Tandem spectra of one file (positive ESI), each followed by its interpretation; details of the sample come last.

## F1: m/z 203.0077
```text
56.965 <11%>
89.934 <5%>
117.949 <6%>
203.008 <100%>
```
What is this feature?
Likely inorganic or metal-containing ion. A better scan would help confirm this. Estimated probability 0.78. Eluted at 120 s.

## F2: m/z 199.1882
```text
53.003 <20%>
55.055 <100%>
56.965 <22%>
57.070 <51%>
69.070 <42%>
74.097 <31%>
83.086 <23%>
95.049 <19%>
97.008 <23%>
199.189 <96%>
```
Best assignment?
By mass alone: 74.097 C4H12N+. Eluted at 121 s.

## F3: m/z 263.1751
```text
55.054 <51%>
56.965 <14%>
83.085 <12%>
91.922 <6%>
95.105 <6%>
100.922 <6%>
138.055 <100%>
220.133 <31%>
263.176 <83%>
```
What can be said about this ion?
Tentative composition C15H23N2O2+. Estimated probability 0.61. Eluted at 123 s.
Candidates for C15H22N2O2 [M+H]+, with the chance of each: 4-(2-aminoethoxy)-N-cyclohexylbenzamide, NCCOc1ccc(C(=O)NC2CCCCC2)cc1 (10%) | none of these (90%)
Peaks: 55.054 C4H7+ | 83.085 C6H11+ | 138.055 C7H8NO2+ | 220.133 C13H18NO2+ | 263.176 C15H23N2O2+ precursor

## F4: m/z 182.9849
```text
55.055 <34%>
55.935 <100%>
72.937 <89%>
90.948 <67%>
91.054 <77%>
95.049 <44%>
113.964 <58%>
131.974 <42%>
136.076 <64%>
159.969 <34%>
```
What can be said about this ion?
Likely inorganic or metal-containing ion. A better scan would help confirm this. Estimated probability 0.78. Eluted at 120 s.

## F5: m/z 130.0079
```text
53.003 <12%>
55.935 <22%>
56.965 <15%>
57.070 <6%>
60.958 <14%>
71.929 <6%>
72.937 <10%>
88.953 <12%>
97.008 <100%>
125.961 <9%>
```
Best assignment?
Likely inorganic or metal-containing ion. Estimated probability 0.80. Eluted at 120 s.

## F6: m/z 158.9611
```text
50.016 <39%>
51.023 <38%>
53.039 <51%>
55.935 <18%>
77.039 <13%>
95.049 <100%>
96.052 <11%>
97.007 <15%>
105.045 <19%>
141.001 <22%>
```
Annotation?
Reads as iron adduct ion (FeC3H5NO3+). A better scan would help confirm this. Estimated probability 0.95. Eluted at 122 s.

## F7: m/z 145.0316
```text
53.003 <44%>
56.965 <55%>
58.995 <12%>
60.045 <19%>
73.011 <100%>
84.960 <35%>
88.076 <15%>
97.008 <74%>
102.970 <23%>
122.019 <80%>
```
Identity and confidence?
Composition C6H9O2S+; not identified further. This ion alone may not settle the call. Much of the strong signal is not assigned to this ion. Eluted at 121 s.

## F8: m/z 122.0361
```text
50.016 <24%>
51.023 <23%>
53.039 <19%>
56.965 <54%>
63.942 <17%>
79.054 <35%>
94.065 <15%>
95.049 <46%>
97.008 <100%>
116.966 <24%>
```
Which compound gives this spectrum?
Tentative composition C5H9KN+. This ion alone may not settle the call. Much of the strong signal is not assigned to this ion. Eluted at 122 s.

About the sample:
Sample origin: Homo sapiens
Mass spectrometer: Q Exactive
Sample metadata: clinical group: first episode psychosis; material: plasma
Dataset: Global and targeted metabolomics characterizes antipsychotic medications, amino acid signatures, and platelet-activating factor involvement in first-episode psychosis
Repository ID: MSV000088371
